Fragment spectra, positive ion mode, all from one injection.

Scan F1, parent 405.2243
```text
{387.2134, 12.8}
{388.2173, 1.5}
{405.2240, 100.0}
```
Likely formula C21H34O6 ([M+Na]+, ion C21H34NaO6+). Confidence 0.98. tR 3.0 min.
Peak formulas, by exact mass: m/z 405.2240 C21H34NaO6+ (precursor); m/z 387.2134 C21H32NaO5+
Structure candidates for C21H34O6 [M+Na]+, most likely first: Sarcostin, CC(O)C1(O)CCC2(O)C3(O)CC=C4CC(O)CCC4(C)C3CC(O)C12C, p=16%; CC(O)C1(O)CCC2(O)C3CC=C4CC(O)CCC4(C)C3C(O)C2(O)C1C, p=3%; not listed, p=81%

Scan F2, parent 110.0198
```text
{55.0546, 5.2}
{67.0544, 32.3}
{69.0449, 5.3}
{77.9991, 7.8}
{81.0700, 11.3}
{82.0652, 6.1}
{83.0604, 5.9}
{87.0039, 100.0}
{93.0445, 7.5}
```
Reads as magnesium adduct ion (MgC2H4N3O+). A better scan would help confirm this. Confidence 0.90. tR 3.0 min.

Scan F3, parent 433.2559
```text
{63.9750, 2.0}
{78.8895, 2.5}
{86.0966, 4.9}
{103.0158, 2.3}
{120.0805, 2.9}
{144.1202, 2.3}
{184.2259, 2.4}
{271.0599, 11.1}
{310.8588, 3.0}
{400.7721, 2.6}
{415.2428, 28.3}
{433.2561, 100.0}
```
Fragments with one fitting formula: 120.0805 C8H10N+, 86.0966 C5H12N+. Commonly read as 86.0966 (leucine or isoleucine immonium), though other structures fit. tR 3.1 min.

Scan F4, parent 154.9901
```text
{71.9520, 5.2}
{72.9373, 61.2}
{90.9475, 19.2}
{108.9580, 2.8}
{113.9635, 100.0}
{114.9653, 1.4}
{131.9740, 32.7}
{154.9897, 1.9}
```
Likely inorganic or metal-containing ion. Confidence 0.80. tR 3.1 min.

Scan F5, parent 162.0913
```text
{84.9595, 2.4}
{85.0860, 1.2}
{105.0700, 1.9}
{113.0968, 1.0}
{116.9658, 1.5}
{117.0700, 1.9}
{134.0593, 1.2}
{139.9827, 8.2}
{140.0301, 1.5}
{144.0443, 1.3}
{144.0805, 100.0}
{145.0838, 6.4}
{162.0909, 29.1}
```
Likely Indole-3-ethanol, OCCc1c[nH]c2ccccc12 (C10H11NO, [M+H]+). Class: Indoles and derivatives. Confidence 0.73. tR 3.2 min.
Peak formulas, by exact mass: m/z 162.0909 C10H12NO+ (precursor); m/z 144.0805 C10H10N+
Structure candidates for C10H11NO [M+H]+, most likely first: Indole-3-ethanol, OCCc1c[nH]c2ccccc12, p=73%; not listed, p=27%

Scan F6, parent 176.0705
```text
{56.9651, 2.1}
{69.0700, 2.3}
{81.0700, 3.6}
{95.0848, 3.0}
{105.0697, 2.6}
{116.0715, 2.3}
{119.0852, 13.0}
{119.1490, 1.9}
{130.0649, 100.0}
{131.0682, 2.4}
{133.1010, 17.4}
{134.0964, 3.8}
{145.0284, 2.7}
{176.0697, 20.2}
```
Likely Indole-3-acetic acid, O=C(O)Cc1c[nH]c2ccccc12 (C10H9NO2, [M+H]+). Class: Indoles and derivatives. Confidence 0.75. tR 3.2 min.
Peak formulas, by exact mass: m/z 176.0697 C10H10NO2+ (precursor); m/z 130.0649 C9H8N+ indolylmethyl (quinolinium)
Structure candidates for C10H9NO2 [M+H]+, most likely first: Indole-3-acetic acid, O=C(O)Cc1c[nH]c2ccccc12, p=75%; not listed, p=25%

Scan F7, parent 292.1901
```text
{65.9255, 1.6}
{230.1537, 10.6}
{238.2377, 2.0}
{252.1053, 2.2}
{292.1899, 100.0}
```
Likely formula C17H25NO3 ([M+H]+, ion C17H26NO3+). Confidence 0.89. tR 3.2 min.
Peak formulas, by exact mass: m/z 292.1899 C17H26NO3+ (precursor); m/z 230.1537 C15H20NO+

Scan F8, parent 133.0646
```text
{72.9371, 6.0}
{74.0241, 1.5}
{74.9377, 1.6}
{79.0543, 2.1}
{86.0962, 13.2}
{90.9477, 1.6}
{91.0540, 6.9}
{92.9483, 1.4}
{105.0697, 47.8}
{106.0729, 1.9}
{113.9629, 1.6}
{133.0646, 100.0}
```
Neutral losses: CO to 105.0697, C2H2O to 91.0540. Fragments with one fitting formula: 105.0697 C8H9+, 91.0540 C7H7+, 86.0962 C5H12N+. Commonly read as 86.0962 (leucine or isoleucine immonium), though other structures fit. tR 3.3 min.

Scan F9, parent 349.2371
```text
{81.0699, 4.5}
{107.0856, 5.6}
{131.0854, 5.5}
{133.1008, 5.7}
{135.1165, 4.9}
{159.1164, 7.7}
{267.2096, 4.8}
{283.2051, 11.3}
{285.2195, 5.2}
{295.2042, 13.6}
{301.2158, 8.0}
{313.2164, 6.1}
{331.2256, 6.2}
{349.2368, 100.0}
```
Tentatively Alfadolone, CC12CC(=O)C3C(CCC4CC(O)CCC43C)C1CCC2C(=O)CO (C21H32O4, [M+H]+). Class: Steroids and steroid derivatives. Confidence 0.61. tR 3.3 min.
Peak formulas, by exact mass: m/z 349.2368 C21H33O4+ (precursor); m/z 331.2256 C21H31O3+; m/z 313.2164 C21H29O2+; m/z 301.2158 C20H29O2+; m/z 295.2042 C21H27O+; m/z 283.2051 C20H27O+; m/z 267.2096 C20H27+; m/z 159.1164 C12H15+; m/z 135.1165 C10H15+; m/z 133.1008 C10H13+; m/z 131.0854 C10H11+; m/z 107.0856 C8H11+; m/z 81.0699 C6H9+
Structure candidates for C21H32O4 [M+H]+, most likely first: Alfadolone, CC12CC(=O)C3C(CCC4CC(O)CCC43C)C1CCC2C(=O)CO, p=61%; CC(=O)C1(O)CCC2C3CCC4CC(O)CCC4(C)C3C(=O)CC21C, p=7%; CC12CCCCC1CCC1C2C2CC3(C(O)O2)C(C(=O)CO)CCC13, p=5%; CC12CCC(O)CC1CCC1C2C(=O)CC2(C)C1CCC(=O)C2(C)O, p=4%; not listed, p=23%

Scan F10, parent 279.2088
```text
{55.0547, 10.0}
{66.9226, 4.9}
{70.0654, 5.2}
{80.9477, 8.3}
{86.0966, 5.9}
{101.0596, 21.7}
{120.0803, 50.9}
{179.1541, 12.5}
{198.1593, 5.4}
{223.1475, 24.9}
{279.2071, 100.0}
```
Neutral losses: C4H8 to 223.1475. Fragments with one fitting formula: 86.0966 C5H12N+, 70.0654 C4H8N+, 55.0547 C4H7+. tR 3.3 min.

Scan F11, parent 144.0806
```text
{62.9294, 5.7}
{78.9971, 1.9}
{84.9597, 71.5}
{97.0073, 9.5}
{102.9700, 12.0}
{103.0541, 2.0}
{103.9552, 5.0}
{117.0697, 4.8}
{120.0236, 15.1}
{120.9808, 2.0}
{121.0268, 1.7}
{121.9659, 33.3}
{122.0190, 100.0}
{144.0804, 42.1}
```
The ion is C10H10N+. Possibly formed in the source. Some main peaks are unassigned, so the spectrum may be mixed. tR 3.3 min.

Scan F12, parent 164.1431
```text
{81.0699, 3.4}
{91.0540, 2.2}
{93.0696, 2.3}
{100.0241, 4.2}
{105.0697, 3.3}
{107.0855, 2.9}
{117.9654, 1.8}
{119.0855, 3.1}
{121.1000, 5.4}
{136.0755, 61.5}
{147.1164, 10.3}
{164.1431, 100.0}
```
The ion is C11H18N+. tR 3.3 min.

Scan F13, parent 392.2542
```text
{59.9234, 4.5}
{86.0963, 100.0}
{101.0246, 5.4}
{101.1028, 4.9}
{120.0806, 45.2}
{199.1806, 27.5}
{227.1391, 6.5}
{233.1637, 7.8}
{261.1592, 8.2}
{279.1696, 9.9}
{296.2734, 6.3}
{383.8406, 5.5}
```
[M+H]+ of C21H33N3O4; a weak lead is Leu-Leu-Phe, CC(C)CC(N)C(=O)NC(CC(C)C)C(=O)NC(Cc1ccccc1)C(=O)O or something close to it. Confidence 0.52. tR 3.4 min.
Peak formulas, by exact mass: m/z 279.1696 C15H23N2O3+; m/z 261.1592 C15H21N2O2+; m/z 233.1637 C14H21N2O+; m/z 227.1391 C11H19N2O3+; m/z 199.1806 C11H23N2O+; m/z 120.0806 C8H10N+; m/z 86.0963 C5H12N+
Structure candidates for C21H33N3O4 [M+H]+, most likely first: Leu-Leu-Phe, CC(C)CC(N)C(=O)NC(CC(C)C)C(=O)NC(Cc1ccccc1)C(=O)O, p=21%; Ile-Leu-Phe, CCC(C)C(N)C(=O)NC(CC(C)C)C(=O)NC(Cc1ccccc1)C(=O)O, p=5%; Leu-Ile-Phe, CCC(C)C(NC(=O)C(N)CC(C)C)C(=O)NC(Cc1ccccc1)C(=O)O, p=5%; Ile-Ile-Phe, CCC(C)C(N)C(=O)NC(C(=O)NC(Cc1ccccc1)C(=O)O)C(C)CC, p=4%; not listed, p=65%

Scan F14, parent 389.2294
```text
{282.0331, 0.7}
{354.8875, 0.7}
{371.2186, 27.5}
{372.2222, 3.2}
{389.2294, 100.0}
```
[M+Na]+ of C21H34O5; a weak lead is Arbaprostil, CCCCCC(C)(O)C=CC1C(O)CC(=O)C1CC=CCCCC(=O)O or something close to it. Confidence 0.52. tR 3.4 min.
Peak formulas, by exact mass: m/z 389.2294 C21H34NaO5+ (precursor); m/z 371.2186 C21H32NaO4+
Structure candidates for C21H34O5 [M+Na]+, most likely first: Arbaprostil, CCCCCC(C)(O)C=CC1C(O)CC(=O)C1CC=CCCCC(=O)O, p=48%; 15(R)-15-methyl Prostaglandin D2, CCCCCC(C)(O)C=CC1C(=O)CC(O)C1CC=CCCCC(=O)O, p=7%; CCCCC(C)C(O)C=CC1C(O)CC(=O)C1CC=CCCCC(=O)O, p=5%; not listed, p=40%

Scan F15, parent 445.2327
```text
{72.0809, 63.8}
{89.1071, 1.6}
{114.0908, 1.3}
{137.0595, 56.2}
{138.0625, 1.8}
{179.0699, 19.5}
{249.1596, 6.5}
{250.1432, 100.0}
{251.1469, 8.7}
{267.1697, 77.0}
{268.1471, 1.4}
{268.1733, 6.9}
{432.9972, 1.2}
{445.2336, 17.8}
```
Tentatively JBIR-94, COc1cc(CCC(=O)NCCCCNC(=O)CCc2ccc(O)c(OC)c2)ccc1O (C24H32N2O6, [M+H]+). Class: Phenols. Confidence 0.70. tR 3.4 min.
Peak formulas, by exact mass: m/z 445.2336 C24H33N2O6+ (precursor); m/z 267.1697 C14H23N2O3+; m/z 250.1432 C14H20NO3+; m/z 249.1596 C14H21N2O2+; m/z 179.0699 C10H11O3+; m/z 137.0595 C8H9O2+; m/z 72.0809 C4H10N+
Structure candidates for C24H32N2O6 [M+H]+, most likely first: JBIR-94, COc1cc(CCC(=O)NCCCCNC(=O)CCc2ccc(O)c(OC)c2)ccc1O, p=70%; not listed, p=30%

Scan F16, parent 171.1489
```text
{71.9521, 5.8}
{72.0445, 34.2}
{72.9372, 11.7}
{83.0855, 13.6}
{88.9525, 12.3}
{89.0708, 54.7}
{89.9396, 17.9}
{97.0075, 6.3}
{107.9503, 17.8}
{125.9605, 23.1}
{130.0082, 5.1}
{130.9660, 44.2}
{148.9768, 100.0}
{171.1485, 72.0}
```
Best ion formula, uncertain: C9H19N2O+. Some main peaks are unassigned, so the spectrum may be mixed. tR 3.4 min.

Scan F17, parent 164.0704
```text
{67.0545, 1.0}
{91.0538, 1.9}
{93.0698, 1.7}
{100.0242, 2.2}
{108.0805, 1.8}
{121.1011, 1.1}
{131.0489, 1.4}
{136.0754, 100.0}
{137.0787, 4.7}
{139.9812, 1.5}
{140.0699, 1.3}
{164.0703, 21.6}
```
The ion is C9H10NO2+. A better scan would help confirm this. Confidence 0.97. tR 3.4 min.
Peak formulas, by exact mass: m/z 164.0703 C9H10NO2+ (precursor); m/z 136.0754 C8H10NO+

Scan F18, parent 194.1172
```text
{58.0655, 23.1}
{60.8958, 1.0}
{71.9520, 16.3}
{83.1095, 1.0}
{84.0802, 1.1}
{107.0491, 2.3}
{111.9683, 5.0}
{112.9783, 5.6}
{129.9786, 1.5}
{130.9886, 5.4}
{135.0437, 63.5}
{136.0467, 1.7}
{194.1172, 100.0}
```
Likely formula C11H16NO2 ([M]+, ion C11H16NO2+). Confidence 0.81. tR 3.4 min.
Peak formulas, by exact mass: m/z 194.1172 C11H16NO2+ (precursor); m/z 135.0437 C8H7O2+; m/z 58.0655 C3H8N+
Structure candidates for C11H16NO2 [M]+, most likely first: (4-carboxyphenyl)methyl-trimethylazanium, C[N+](C)(C)Cc1ccc(C(=O)O)cc1, p=48%; (3-carboxyphenyl)methyl-trimethylazanium, C[N+](C)(C)Cc1cccc(C(=O)O)c1, p=3%; not listed, p=49%

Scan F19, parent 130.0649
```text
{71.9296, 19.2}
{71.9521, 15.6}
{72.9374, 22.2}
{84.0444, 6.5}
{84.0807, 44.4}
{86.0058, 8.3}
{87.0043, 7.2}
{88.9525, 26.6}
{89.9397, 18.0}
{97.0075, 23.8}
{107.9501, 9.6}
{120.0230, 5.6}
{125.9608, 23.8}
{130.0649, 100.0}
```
The ion is C9H8N+. Another ion of the same compound would help confirm this. Some main peaks are unassigned, so the spectrum may be mixed. tR 3.5 min.

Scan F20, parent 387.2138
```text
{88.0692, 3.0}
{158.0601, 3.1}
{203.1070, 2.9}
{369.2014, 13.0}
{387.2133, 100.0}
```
Best ion formula, uncertain: C21H32NaO5+. tR 3.5 min.

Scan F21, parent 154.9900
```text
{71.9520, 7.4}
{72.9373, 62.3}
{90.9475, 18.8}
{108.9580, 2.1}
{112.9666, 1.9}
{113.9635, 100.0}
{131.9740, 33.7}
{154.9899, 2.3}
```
Likely inorganic or metal-containing ion. Confidence 0.80. tR 3.5 min.

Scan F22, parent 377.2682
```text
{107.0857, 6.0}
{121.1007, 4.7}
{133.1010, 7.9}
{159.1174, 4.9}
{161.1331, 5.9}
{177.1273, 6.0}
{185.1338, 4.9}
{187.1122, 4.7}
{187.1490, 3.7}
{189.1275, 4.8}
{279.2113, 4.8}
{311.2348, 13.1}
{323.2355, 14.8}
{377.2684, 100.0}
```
Best ion formula, uncertain: C23H37O4+. Confidence 0.77. tR 3.5 min.
Peak formulas, by exact mass: m/z 377.2684 C23H37O4+ (precursor); m/z 323.2355 C23H31O+; m/z 279.2113 C21H27+; m/z 189.1275 C13H17O+; m/z 187.1122 C13H15O+; m/z 177.1273 C12H17O+; m/z 161.1331 C12H17+; m/z 159.1174 C12H15+; m/z 133.1010 C10H13+; m/z 121.1007 C9H13+; m/z 107.0857 C8H11+
Structure candidates for C23H36O4 [M+H]+, most likely first: CC(CCC(=O)O)C1CCC2C3CCC4CC(O)CCC4(C)C3CC(=O)C12, p=10%; CC(CC(=O)O)C1CCC2C3C(=O)CC4CC(O)CCC4(C)C3CCC12C, p=10%; CC(=O)C1(C)CCC2C3CC(C)(O)C4(O)CC(=O)CCC4(C)C3CCC21C, p=10%; CC12CCC3C(C(=O)CC4CC(O)CCC43C)C1CCC2CCCC(=O)O, p=5%; not listed, p=65%

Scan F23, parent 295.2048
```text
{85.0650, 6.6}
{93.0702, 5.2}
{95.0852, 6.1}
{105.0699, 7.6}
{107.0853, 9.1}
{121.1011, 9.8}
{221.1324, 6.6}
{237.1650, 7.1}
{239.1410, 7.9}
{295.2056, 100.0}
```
The ion is C21H27O+. A better scan would help confirm this. Confidence 0.98. tR 3.6 min.
Peak formulas, by exact mass: m/z 295.2056 C21H27O+ (precursor); m/z 221.1324 C17H17+; m/z 121.1011 C9H13+; m/z 107.0853 C8H11+; m/z 105.0699 C8H9+; m/z 95.0852 C7H11+; m/z 93.0702 C7H9+; m/z 85.0650 C5H9O+
Structure candidates, most likely first: dydrogesterone, CC(=O)C1CCC2C3C=CC4=CC(=O)CCC4(C)C3CCC12C as [M+H-H2O]+, p=43%; C#CC1(O)C=CC2C3CCC4CC(=O)CCC4(C)C3CCC21C as [M+H-H2O]+, p=4%; 2,6,11,15-tetramethylheptadeca-2,4,6,8,10,12,14,16-octaenal, C=CC(C)=CC=CC(C)=CC=CC=C(C)C=CC=C(C)C=O as [M+H]+, p=4%; CC(C)(O)c1ccc2c(c1)CCC1C2CCC2(C)C(=O)CCC12 as [M+H-H2O]+ (in silico), p=3%; not listed, p=46%

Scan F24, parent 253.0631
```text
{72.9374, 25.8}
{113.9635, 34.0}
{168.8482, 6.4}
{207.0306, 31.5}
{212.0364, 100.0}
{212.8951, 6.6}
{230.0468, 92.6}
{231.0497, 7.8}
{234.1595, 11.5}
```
Reads as iron adduct ion (FeC10H17N2O2+). Confidence 0.66. tR 3.6 min.

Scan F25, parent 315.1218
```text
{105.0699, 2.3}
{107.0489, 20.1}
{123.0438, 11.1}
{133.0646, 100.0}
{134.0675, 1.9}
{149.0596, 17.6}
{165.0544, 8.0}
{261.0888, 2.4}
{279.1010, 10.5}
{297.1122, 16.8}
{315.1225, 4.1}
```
[M+H]+ of C18H18O5; a weak lead is 6-Hydroxyenterolactone, O=C1OCC(Cc2cccc(O)c2)C1Cc1cc(O)ccc1O or something close to it. Class: Furanoid lignans. Confidence 0.52. tR 3.6 min.
Peak formulas, by exact mass: m/z 315.1225 C18H19O5+ (precursor); m/z 297.1122 C18H17O4+; m/z 279.1010 C18H15O3+; m/z 165.0544 C9H9O3+; m/z 149.0596 C9H9O2+; m/z 133.0646 C9H9O+; m/z 123.0438 C7H7O2+; m/z 107.0489 C7H7O+
Structure candidates for C18H18O5 [M+H]+, most likely first: 5-Hydroxyenterolactone, O=C1OCC(Cc2cccc(O)c2)C1Cc1cc(O)cc(O)c1, p=26%; 4'-Hydroxyenterolactone, O=C1OCC(Cc2ccc(O)c(O)c2)C1Cc1cccc(O)c1, p=10%; 4-Hydroxyenterolactone, O=C1OCC(Cc2cccc(O)c2)C1Cc1ccc(O)c(O)c1, p=8%; 6'-Hydroxyenterolactone, O=C1OCC(Cc2cc(O)ccc2O)C1Cc1cccc(O)c1, p=4%; 6-Hydroxyenterolactone, O=C1OCC(Cc2cccc(O)c2)C1Cc1cc(O)ccc1O, p=4%; not listed, p=48%

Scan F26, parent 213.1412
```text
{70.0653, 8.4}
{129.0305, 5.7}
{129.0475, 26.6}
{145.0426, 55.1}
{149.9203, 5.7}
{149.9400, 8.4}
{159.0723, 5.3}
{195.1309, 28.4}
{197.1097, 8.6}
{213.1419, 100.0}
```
Likely inorganic or metal-containing ion. A better scan would help confirm this. Confidence 0.78. tR 3.6 min.

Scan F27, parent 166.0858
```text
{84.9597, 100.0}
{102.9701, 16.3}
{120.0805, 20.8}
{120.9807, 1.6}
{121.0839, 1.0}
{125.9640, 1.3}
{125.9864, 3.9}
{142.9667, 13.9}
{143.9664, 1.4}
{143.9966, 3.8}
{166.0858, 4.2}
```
The ion is C9H12NO2+. Some main peaks are unassigned, so the spectrum may be mixed. tR 3.6 min.

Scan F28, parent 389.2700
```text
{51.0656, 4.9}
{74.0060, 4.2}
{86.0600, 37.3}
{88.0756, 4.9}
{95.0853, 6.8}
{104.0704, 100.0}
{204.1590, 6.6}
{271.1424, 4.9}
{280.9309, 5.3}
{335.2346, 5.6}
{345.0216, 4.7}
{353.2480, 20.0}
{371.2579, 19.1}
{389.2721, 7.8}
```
Neutral losses: 2 H2O to 353.2480. Fragments with one fitting formula: 104.0704 C4H10NO2+, 95.0853 C7H11+, 86.0600 C4H8NO+. tR 3.7 min.

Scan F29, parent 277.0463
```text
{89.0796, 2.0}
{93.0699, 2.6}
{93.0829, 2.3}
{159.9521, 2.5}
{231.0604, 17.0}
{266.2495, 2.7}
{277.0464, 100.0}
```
The ion is C15H10NaO4+. Another ion of the same compound would help confirm this. tR 3.7 min.

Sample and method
Organism or sample type: Rattus
Mass spectrometer: Q Exactive
Preparation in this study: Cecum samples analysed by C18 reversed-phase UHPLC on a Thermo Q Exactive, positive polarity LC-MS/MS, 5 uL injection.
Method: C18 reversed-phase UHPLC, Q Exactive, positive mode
Material: cecum
Dataset: SEED - Rat Cecum
Accession: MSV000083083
